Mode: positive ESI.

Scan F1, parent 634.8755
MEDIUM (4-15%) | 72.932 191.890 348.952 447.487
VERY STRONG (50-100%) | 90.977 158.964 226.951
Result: Likely inorganic or metal-containing ion. Retention 3.7 min.

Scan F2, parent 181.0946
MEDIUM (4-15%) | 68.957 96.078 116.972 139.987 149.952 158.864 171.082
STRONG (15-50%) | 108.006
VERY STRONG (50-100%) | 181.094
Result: Ion formula probably C7H14N2NaO2+. Another ion of the same compound would help confirm this. Retention 4.0 min.

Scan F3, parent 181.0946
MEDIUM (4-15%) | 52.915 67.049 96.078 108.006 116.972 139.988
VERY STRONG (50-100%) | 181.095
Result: Ion formula probably C7H14N2NaO2+. A better scan would help confirm this. Retention 5.0 min.

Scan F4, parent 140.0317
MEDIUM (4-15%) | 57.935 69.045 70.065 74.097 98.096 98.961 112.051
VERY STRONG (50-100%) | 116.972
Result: Not annotated. Retention 5.8 min.

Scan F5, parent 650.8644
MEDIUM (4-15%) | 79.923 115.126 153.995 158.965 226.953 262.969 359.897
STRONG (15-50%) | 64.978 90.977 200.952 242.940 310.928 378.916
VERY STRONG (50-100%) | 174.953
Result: Likely inorganic or metal-containing ion. Retention 5.9 min.

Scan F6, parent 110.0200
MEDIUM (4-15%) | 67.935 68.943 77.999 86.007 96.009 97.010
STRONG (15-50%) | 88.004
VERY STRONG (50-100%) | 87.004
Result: Likely magnesium adduct ion: MgC2H4N3O+. A better scan would help confirm this. Retention 6.0 min.

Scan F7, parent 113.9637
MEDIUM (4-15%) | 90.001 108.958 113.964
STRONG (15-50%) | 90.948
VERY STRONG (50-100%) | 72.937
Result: Likely iron adduct ion: FeC2H4NO+. Retention 6.1 min.

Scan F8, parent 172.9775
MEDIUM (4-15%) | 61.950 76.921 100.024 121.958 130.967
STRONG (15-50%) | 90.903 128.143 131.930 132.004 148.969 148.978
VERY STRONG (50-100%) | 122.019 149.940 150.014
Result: Likely inorganic or metal-containing ion. Retention 6.3 min.

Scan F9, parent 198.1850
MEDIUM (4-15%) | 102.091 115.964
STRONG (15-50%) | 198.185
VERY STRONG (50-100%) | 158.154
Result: Likely formula C12H23NO ([M+H]+, ion C12H24NO+). Retention 10.3 min.
Peak formulas, by exact mass: 198.185 C12H24NO+ precursor; 158.154 C9H20NO+; 102.091 C5H12NO+

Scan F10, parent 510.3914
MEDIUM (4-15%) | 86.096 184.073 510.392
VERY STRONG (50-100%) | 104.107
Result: Probably LPC O-18:0, C26H56NO6P, as [M+H]+. Retention 10.3 min.
Peak formulas, by exact mass: 510.392 C26H57NO6P+ precursor; 184.073 C5H15NO4P+; 104.107 C5H14NO+; 86.096 C5H12N+

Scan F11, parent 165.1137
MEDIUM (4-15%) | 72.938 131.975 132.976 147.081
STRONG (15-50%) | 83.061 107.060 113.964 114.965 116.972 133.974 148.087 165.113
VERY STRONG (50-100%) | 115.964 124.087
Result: Ion formula probably C8H13N4+. Retention 10.5 min.

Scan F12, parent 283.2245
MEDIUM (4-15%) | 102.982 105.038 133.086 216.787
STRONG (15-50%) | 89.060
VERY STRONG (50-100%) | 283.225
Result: Small ions: 133.086 C6H13O3+, 89.060 C4H9O2+. Commonly read as 133.086 (polyethylene glycol unit), 89.060 (polyethylene glycol unit), though other structures fit. Retention 10.6 min.

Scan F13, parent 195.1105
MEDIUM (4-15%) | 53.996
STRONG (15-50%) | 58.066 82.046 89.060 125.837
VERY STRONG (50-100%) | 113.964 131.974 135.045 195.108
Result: Small ions: 89.060 C4H9O2+, 58.066 C3H8N+. Commonly read as 89.060 (polyethylene glycol unit), though other structures fit. Retention 10.7 min.

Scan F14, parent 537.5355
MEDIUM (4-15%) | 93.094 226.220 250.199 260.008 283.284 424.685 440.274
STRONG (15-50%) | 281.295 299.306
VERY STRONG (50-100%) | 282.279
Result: Tentatively N-[2-(hexadecanoylamino)ethyl]hexadecanamide, CCCCCCCCCCCCCCCC(=O)NCCNC(=O)CCCCCCCCCCCCCCC or a related isomer (C34H68N2O2, [M+H]+). Retention 10.8 min.
Peak formulas, by exact mass: 299.306 C18H39N2O+; 282.279 C18H36NO+; 281.295 C18H37N2+
Candidates for C34H68N2O2 [M+H]+, with the chance of each: 0.66 N-[2-(hexadecanoylamino)ethyl]hexadecanamide, CCCCCCCCCCCCCCCC(=O)NCCNC(=O)CCCCCCCCCCCCCCC; 0.34 other

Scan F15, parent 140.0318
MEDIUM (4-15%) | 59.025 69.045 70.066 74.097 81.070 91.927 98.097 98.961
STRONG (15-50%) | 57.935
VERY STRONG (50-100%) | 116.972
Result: No confident match or formula. Retention 13.8 min.

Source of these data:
MS platform: Q Exactive
Method: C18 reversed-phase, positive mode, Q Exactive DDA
Run type: blank
Data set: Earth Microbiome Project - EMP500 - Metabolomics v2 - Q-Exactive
